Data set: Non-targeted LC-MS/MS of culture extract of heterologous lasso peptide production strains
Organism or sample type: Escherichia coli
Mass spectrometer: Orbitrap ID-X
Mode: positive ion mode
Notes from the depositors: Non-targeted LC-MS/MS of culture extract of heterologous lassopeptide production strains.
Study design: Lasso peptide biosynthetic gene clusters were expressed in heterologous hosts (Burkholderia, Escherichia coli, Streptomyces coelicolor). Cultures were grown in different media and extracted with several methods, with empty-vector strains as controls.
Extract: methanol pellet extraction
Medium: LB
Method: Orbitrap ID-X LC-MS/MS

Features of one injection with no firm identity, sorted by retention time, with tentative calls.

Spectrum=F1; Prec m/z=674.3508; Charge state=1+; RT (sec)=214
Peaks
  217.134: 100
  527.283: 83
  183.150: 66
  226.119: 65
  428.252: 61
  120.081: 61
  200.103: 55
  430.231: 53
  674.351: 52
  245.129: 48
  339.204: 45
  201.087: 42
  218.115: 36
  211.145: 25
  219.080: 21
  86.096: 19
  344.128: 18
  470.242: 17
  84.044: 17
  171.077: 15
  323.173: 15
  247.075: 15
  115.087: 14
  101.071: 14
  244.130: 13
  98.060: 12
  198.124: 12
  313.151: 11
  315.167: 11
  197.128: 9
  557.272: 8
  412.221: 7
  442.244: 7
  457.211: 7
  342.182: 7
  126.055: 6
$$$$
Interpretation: [M+H]+ of C32H47N7O9; probably CC(C)C(NC(=O)C(CO)NC(=O)C(CCC(N)=O)NC(=O)C1CCCN1C(=O)C1CCCN1C(=O)C(N)Cc1ccccc1)C(=O)O or a near isomer. Class: Polypeptides. Confidence 0.73.
Annotated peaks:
  674.351 = C32H48N7O9+ (precursor)
  527.283 = C23H39N6O8+ (loss of C9H9NO)
  344.128 = C22H18NO3+
  313.151 = C13H21N4O5+
  247.075 = C17H11O2+
  245.129 = C14H17N2O2+
  226.119 = C10H16N3O3+
  219.080 = C16H11O+
  218.115 = C9H12N7+
  217.134 = C13H17N2O+
  211.145 = C11H19N2O2+
  200.103 = C8H14N3O3+
  198.124 = C9H16N3O2+
  197.128 = C10H17N2O2+
  183.150 = C10H19N2O+
  171.077 = C7H11N2O3+
  126.055 = C6H8NO2+
  120.081 = C8H10N+
  115.087 = C5H11N2O+
  101.071 = C4H9N2O+
  98.060 = C5H8NO+
  86.096 = C5H12N+
  84.044 = C4H6NO+
Chance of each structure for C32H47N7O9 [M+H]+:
  CC(C)C(NC(=O)C(CO)NC(=O)C(CCC(N)=O)NC(=O)C1CCCN1C(=O)C1CCCN1C(=O)C(N)Cc1ccccc1)C(=O)O, p=0.73
  not listed, p=0.27

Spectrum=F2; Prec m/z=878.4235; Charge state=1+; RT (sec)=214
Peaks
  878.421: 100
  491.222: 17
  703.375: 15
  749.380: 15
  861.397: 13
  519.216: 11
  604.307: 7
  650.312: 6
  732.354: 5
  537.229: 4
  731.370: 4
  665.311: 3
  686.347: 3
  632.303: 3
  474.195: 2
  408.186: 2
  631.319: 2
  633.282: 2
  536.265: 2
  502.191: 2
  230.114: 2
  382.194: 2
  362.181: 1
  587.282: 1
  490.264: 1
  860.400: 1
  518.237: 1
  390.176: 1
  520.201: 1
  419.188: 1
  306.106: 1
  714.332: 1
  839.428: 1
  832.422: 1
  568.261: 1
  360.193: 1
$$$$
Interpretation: C37H61N9NaO14+; most likely C37H61N9O14 as [M+Na]+. No structure assigned. Another ion of the same compound would help confirm this. Confidence 0.79.
Annotated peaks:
  878.421 = C37H61N9NaO14+ (precursor)
  861.397 = C37H58N8NaO14+ (loss of NH3)
  749.380 = C32H54N8NaO11+ (loss of C5H7NO3)

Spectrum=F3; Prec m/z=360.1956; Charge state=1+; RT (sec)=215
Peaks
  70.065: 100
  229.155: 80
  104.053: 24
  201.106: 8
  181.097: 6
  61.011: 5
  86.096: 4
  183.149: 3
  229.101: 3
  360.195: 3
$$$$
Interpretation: C16H30N3O4S+; most likely C16H29N3O4S as [M+H]+. No structure assigned. Class: Carboxylic acids and derivatives. Confidence 0.90.
Annotated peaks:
  360.195 = C16H30N3O4S+ (precursor)
  229.155 = C11H21N2O3+ (loss of C5H9NOS)
  201.106 = C9H17N2OS+ (loss of C7H13NO3)
  181.097 = C9H13N2O2+ (loss of C7H17NO2S)
  104.053 = C4H10NS+
  86.096 = C5H12N+
  70.065 = C4H8N+
  61.011 = C2H5S+
Chance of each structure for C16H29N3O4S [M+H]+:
  Met-Pro-Leu, CSCCC(N)C(=O)N1CCCC1C(=O)NC(CC(C)C)C(=O)O, p=0.20
  Met-Pro-Ile, CCC(C)C(NC(=O)C1CCCN1C(=O)C(N)CCSC)C(=O)O, p=0.17
  not listed, p=0.63

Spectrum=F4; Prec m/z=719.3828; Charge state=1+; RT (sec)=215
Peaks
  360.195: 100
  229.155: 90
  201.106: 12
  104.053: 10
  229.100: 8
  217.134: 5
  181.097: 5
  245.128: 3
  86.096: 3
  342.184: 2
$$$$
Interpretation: Ion formula probably C32H59N6O8S2+. Another ion of the same compound would help confirm this. Confidence 0.66.
Annotated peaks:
  229.155 = C11H21N2O3+
  217.134 = C13H17N2O+
  201.106 = C9H17N2OS+
  181.097 = C9H13N2O2+
  104.053 = C4H10NS+

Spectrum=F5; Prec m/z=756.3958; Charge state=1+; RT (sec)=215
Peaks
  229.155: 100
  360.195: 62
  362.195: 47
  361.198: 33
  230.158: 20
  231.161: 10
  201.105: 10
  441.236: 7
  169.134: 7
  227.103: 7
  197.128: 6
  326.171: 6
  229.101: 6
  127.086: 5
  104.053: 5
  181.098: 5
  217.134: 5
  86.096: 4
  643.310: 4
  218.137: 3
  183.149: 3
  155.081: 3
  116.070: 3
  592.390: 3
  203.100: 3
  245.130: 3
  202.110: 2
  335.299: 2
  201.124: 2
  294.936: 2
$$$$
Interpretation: Ion formula probably C37H54N7O10+. This scan alone may not settle the call. Confidence 0.86.
Annotated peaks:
  360.195 = C24H26NO2+
  229.155 = C11H21N2O3+
  229.101 = C18H13+
  217.134 = C13H17N2O+
  197.128 = C10H17N2O2+
  169.134 = C9H17N2O+
  127.086 = C6H11N2O+
  86.096 = C5H12N+

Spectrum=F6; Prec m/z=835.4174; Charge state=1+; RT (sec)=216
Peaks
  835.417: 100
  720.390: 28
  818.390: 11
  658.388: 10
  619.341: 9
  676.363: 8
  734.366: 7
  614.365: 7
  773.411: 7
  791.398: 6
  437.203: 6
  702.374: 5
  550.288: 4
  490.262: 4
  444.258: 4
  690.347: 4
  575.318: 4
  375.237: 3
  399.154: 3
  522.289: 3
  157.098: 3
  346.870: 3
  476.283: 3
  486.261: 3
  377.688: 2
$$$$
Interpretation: C36H60N8NaO13+; most likely C36H60N8O13 as [M+Na]+. No structure assigned. Another ion of the same compound would help confirm this. Confidence 0.89.
Annotated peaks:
  835.417 = C36H60N8NaO13+ (precursor)
  818.390 = C36H57N7NaO13+ (loss of NH3)
  734.366 = C32H53N7NaO11+ (loss of C4H7NO2)
  702.374 = C29H55N6NaO12+•
  157.098 = C7H13N2O2+

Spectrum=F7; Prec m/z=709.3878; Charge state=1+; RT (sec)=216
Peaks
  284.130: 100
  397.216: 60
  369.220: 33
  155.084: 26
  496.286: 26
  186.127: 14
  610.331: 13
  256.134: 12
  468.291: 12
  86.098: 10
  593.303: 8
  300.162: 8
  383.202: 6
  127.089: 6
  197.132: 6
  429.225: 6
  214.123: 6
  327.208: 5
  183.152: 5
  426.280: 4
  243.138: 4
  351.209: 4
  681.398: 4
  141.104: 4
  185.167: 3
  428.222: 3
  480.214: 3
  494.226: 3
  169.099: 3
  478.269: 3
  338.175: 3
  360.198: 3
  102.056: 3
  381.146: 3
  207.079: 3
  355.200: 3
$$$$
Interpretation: C32H53N8O10+; most likely C32H52N8O10 as [M+H]+. No structure assigned. This scan alone may not settle the call. Confidence 0.86.
Annotated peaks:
  593.303 = C26H41N8O8+ (loss of C6H12O2)
  351.209 = C11H27N8O5+
  300.162 = C7H22N7O6+
  284.130 = C20H16N2+•
  256.134 = C16H18NO2+
  243.138 = C16H19O2+
  214.123 = C14H16NO+
  197.132 = C15H17+
  186.127 = C13H16N+

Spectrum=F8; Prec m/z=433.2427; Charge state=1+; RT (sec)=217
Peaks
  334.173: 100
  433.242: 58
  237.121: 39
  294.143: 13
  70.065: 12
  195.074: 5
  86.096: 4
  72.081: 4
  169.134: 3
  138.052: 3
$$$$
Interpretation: C20H34N4NaO5+; most likely C20H34N4O5 as [M+Na]+. No structure assigned. Confidence 0.90.
Annotated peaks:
  433.242 = C20H34N4NaO5+ (precursor)
  334.173 = C15H25N3NaO4+ (loss of C5H9NO)
  294.143 = C12H21N3NaO4+ (loss of C8H13NO)
  237.121 = C10H18N2NaO3+ (loss of C10H16N2O2)
  195.074 = C7H12N2NaO3+
  86.096 = C5H12N+
  72.081 = C4H10N+
  70.065 = C4H8N+

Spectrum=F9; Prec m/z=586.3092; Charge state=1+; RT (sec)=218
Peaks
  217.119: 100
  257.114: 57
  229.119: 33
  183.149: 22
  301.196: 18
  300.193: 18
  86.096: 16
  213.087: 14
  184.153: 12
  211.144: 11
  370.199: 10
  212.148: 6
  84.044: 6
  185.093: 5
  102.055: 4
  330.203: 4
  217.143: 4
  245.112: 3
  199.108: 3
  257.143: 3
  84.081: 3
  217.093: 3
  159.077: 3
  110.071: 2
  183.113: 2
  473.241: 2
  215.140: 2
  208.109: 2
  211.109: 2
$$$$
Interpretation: C26H44N5O10+; most likely C26H43N5O10 as [M+H]+. No structure assigned. This scan alone may not settle the call. Confidence 0.86.
Annotated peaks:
  301.196 = C23H25+
  257.114 = C11H17N2O5+
  229.119 = C10H17N2O4+
  217.119 = C9H17N2O4+
  213.087 = C9H13N2O4+
  211.144 = C11H19N2O2+
  185.093 = C8H13N2O3+
  183.149 = C10H19N2O+
  102.055 = C4H8NO2+
  86.096 = C5H12N+
  84.044 = C4H6NO+

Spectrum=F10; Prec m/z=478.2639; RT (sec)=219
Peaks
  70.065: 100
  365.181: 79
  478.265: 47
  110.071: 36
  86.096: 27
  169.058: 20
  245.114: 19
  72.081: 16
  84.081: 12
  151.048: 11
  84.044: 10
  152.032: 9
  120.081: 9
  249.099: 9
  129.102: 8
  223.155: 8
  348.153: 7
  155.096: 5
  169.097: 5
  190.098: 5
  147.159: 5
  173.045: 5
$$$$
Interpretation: Ion formula probably C21H37N5NaO6+. Another ion of the same compound would help confirm this. Confidence 0.62.
Annotated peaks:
  478.265 = C21H37N5NaO6+ (precursor)
  365.181 = C17H25N4O5+ (loss of C4H12NNaO)
  348.153 = C15H23N3NaO5+ (loss of C6H14N2O)
  245.114 = C10H17N2O5+
  223.155 = C11H19N4O+
  190.098 = C10H12N3O+
  173.045 = C7H9O5+
  169.097 = C8H13N2O2+
  169.058 = C5H10N2NaO3+
  152.032 = C5H7NNaO3+
  151.048 = C5H8N2NaO2+
  129.102 = C6H13N2O+
  120.081 = C8H10N+
  110.071 = C5H8N3+
  86.096 = C5H12N+
  84.081 = C5H10N+
  84.044 = C4H6NO+
  72.081 = C4H10N+
  70.065 = C4H8N+

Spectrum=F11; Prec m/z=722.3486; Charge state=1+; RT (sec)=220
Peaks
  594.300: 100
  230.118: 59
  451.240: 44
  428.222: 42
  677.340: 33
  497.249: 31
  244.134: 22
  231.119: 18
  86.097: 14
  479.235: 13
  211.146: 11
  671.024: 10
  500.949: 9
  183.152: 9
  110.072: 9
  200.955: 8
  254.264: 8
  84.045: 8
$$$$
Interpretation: C31H53KN7O10+; most likely C31H53N7O10 as [M+K]+. No structure assigned. Another ion of the same compound would help confirm this. Confidence 0.75.
Annotated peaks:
  244.134 = C15H18NO2+
  230.118 = C14H16NO2+
  211.146 = C11H24KO+
  200.955 = C3H2KN2O6+
  110.072 = C5H8N3+
  86.097 = C5H12N+
  84.045 = C4H6NO+

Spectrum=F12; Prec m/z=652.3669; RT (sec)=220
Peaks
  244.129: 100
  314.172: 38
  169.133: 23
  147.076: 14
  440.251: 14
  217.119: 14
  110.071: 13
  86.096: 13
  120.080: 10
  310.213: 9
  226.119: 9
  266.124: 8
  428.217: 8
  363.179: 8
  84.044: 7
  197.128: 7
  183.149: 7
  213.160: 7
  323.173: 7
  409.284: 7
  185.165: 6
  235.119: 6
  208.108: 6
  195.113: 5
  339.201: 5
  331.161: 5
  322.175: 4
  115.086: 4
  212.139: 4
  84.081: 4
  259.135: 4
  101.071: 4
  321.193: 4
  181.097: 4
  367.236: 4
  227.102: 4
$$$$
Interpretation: C30H50N7O9+; most likely C30H49N7O9 as [M+H]+. No structure assigned. Confidence 0.86.
Annotated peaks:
  428.217 = C23H30N3O5+
  409.284 = C26H37N2O2+
  331.161 = C13H23N4O6+
  322.175 = C16H24N3O4+
  310.213 = C16H28N3O3+
  235.119 = C11H15N4O2+
  226.119 = C10H16N3O3+
  213.160 = C11H21N2O2+
  212.139 = C10H18N3O2+
  208.108 = C10H14N3O2+
  197.128 = C10H17N2O2+
  195.113 = C10H15N2O2+
  185.165 = C10H21N2O+
  183.149 = C10H19N2O+
  181.097 = C9H13N2O2+
  169.133 = C9H17N2O+
  147.076 = C5H11N2O3+
  120.080 = C8H10N+
  115.086 = C5H11N2O+
  110.071 = C5H8N3+
  101.071 = C4H9N2O+
  86.096 = C5H12N+
  84.081 = C5H10N+
  84.044 = C4H6NO+

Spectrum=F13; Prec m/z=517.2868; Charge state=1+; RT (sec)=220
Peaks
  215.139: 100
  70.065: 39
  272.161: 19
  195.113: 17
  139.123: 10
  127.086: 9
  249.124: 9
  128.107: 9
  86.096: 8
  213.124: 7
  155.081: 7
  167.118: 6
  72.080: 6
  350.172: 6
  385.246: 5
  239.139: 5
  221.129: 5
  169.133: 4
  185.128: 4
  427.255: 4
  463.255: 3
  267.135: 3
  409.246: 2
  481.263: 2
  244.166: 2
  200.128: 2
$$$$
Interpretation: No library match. No formula scored well. Fragments with one fitting formula: 167.118 C9H15N2O+, 155.081 C7H11N2O2+, 139.123 C8H15N2+, 128.107 C7H14NO+, 127.086 C6H11N2O+, 86.096 C5H12N+, 72.080 C4H10N+, 70.065 C4H8N+. Often a marker: 70.065 (proline immonium); isomers are possible.

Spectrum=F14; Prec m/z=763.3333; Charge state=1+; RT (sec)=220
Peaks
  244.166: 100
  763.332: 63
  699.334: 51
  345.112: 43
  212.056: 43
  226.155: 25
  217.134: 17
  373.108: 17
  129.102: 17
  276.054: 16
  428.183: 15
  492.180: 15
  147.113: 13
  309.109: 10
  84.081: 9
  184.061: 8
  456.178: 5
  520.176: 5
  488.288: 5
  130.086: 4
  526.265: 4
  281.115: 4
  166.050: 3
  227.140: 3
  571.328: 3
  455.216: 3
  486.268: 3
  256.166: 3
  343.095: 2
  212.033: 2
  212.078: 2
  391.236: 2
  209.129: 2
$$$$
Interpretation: Ion formula probably C35H51N6O11S+. Confidence 0.67.
Annotated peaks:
  763.332 = C35H51N6O11S+ (precursor)
  699.334 = C34H47N6O10+ (loss of CH4OS)
  492.180 = C23H30N3O7S+
  309.109 = C15H13N6O2+
  244.166 = C11H22N3O3+
  226.155 = C11H20N3O2+
  217.134 = C13H17N2O+
  212.056 = C9H10NO5+
  184.061 = C8H10NO4+
  147.113 = C6H15N2O2+
  130.086 = C6H12NO2+
  129.102 = C6H13N2O+
  84.081 = C5H10N+

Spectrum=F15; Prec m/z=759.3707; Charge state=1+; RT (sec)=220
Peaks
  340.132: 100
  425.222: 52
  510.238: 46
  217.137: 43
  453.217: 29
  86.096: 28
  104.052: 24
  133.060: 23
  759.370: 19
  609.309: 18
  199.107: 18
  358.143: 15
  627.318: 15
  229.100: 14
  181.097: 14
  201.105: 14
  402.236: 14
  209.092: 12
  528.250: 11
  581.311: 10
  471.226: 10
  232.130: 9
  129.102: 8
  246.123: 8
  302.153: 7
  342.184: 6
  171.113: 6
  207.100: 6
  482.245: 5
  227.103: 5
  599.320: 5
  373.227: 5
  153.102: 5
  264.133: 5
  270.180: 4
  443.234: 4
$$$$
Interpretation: Ion formula probably C32H55N8O11S+. Confidence 0.64.
Annotated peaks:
  759.370 = C32H55N8O11S+ (precursor)
  627.318 = C28H47N6O8S+ (loss of C4H8N2O3)
  270.180 = C13H24N3O3+
  264.133 = C13H18N3O3+
  246.123 = C13H16N3O2+
  217.137 = C10H21N2OS+
  199.107 = C9H15N2O3+
  181.097 = C9H13N2O2+
  171.113 = C8H15N2O2+
  153.102 = C8H13N2O+
  133.060 = C4H9N2O3+
  129.102 = C6H13N2O+
  104.052 = C4H10NS+
  86.096 = C5H12N+
Chance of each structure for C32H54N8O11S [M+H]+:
  CSCCC(NC(=O)C1CCCN1C(=O)C(N)CCC(=O)O)C(=O)NC(CC(C)C)C(=O)NCC(=O)NC(C(=O)NC(CC(N)=O)C(=O)O)C(C)C (in silico), p=0.16
  not listed, p=0.84

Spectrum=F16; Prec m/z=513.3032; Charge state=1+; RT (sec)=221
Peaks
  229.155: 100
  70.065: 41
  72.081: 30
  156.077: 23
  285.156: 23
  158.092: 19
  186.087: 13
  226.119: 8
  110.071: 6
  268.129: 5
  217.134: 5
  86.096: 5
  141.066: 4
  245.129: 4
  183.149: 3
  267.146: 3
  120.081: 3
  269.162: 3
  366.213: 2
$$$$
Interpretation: Ion formula probably C23H41N6O7+. Confidence 0.59.
Annotated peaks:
  285.156 = C12H21N4O4+
  268.129 = C12H18N3O4+
  229.155 = C11H21N2O3+
  226.119 = C10H16N3O3+
  217.134 = C13H17N2O+
  186.087 = C7H12N3O3+
  158.092 = C6H12N3O2+
  156.077 = C6H10N3O2+
  141.066 = C6H9N2O2+
  110.071 = C5H8N3+
  86.096 = C5H12N+
  72.081 = C4H10N+
  70.065 = C4H8N+
